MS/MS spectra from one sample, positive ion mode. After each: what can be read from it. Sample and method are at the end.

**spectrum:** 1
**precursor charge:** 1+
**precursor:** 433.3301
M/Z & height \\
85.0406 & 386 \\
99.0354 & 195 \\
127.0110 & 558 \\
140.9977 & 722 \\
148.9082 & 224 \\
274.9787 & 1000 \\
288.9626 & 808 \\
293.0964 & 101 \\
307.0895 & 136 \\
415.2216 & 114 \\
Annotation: Tentative composition C27H45O4+. This scan alone may not settle the call. Much of the strong signal is not assigned to this ion. Observed at 14.8 min.

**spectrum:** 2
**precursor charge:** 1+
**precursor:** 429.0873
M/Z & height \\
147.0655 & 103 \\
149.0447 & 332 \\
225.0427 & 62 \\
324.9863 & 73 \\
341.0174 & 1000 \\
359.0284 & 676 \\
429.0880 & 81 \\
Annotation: Likely siloxane background ion. Observed at 15.1 min.

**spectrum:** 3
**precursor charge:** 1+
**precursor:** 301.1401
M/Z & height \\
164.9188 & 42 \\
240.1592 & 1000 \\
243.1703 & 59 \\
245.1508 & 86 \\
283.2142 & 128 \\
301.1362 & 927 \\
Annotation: Tentative composition C16H22NaO4+. This scan alone may not settle the call. Observed at 14.9 min.

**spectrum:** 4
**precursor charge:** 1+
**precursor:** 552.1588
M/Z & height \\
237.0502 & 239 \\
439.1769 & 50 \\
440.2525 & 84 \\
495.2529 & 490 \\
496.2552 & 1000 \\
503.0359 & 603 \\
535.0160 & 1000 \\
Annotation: Likely siloxane background ion. This scan alone may not settle the call. Observed at 15.1 min.

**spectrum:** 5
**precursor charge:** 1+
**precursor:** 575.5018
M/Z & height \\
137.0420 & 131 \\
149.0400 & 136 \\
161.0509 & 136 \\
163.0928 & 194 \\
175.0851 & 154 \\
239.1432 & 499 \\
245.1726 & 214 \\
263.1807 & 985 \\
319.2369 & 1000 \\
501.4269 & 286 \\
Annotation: The ion is C37H67O4+. This scan alone may not settle the call. Observed at 15.1 min.

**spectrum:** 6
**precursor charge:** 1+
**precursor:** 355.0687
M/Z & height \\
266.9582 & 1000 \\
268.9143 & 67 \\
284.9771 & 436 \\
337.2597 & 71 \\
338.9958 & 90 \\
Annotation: Likely siloxane background ion. This scan alone may not settle the call. Observed at 15.2 min.

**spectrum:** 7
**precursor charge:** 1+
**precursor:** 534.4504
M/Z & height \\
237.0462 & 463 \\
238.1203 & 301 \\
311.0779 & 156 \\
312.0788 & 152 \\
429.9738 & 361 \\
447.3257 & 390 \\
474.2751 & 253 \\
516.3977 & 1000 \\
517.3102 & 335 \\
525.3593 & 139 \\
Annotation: Tentative composition C33H60NO4+. Much of the strong signal is not assigned to this ion. Observed at 15.0 min.

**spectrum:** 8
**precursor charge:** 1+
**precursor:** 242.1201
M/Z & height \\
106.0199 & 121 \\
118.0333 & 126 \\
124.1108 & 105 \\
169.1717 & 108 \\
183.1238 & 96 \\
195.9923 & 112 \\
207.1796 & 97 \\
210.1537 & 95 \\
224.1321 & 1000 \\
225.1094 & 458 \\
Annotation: Tentative composition C12H20NO2S+. This scan alone may not settle the call. Much of the strong signal is not assigned to this ion. Observed at 14.7 min.

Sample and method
Species: Homo sapiens
Acquired on: LTQ Velos ETD
Method: LC-MS/MS lipidomics positive mode
Clinical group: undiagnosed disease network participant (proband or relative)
Material: blood plasma
Project: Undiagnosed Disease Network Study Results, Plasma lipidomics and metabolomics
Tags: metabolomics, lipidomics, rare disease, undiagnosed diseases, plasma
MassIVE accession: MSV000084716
